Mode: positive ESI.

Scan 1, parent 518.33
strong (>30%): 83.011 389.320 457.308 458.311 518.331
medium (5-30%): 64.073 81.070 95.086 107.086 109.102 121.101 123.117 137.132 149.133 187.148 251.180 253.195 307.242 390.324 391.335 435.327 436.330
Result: By mass alone: 149.133 C11H17+, 137.132 C10H17+, 123.117 C9H15+, 109.102 C8H13+, 107.086 C8H11+, 95.086 C7H11+, 81.070 C6H9+. Formula: undetermined. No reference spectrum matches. Retention time: 484 s.

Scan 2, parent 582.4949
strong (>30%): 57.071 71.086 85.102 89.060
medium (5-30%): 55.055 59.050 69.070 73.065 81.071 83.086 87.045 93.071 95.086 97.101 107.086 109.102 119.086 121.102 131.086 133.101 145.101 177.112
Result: By mass alone: 145.101 C11H13+, 131.086 C10H11+, 119.086 C9H11+, 109.102 C8H13+, 107.086 C8H11+, 97.101 C7H13+, 95.086 C7H11+, 93.071 C7H9+, 89.060 C4H9O2+, 87.045 C4H7O2+, 85.102 C6H13+, 83.086 C6H11+, 73.065 C4H9O+, 71.086 C5H11+, 69.070 C5H9+. Often a marker: 89.060 (polyethylene glycol unit); isomers are possible. Formula: undetermined. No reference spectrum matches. Retention time: 489 s.

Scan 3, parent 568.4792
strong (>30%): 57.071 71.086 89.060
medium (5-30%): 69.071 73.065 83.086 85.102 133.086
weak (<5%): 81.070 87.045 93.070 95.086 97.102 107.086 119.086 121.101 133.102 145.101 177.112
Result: By mass alone: 89.060 C4H9O2+, 85.102 C6H13+, 83.086 C6H11+, 73.065 C4H9O+, 71.086 C5H11+. Often a marker: 89.060 (polyethylene glycol unit); isomers are possible. Formula: undetermined. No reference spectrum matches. Retention time: 491 s.

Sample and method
Organism or sample type: Euphorbiaceae
MS platform: Q-Exactive Plus
Preparation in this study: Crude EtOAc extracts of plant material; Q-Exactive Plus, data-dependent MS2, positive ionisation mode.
Method: Q-Exactive Plus, ddMS2, positive mode
Extract: ethyl acetate
Material: plant crude extract
Setting: New Caledonia
Dataset: New Caledonian Euphorbiaceae part1
Keywords: euphorbiaceae, new-caledonia
Accession: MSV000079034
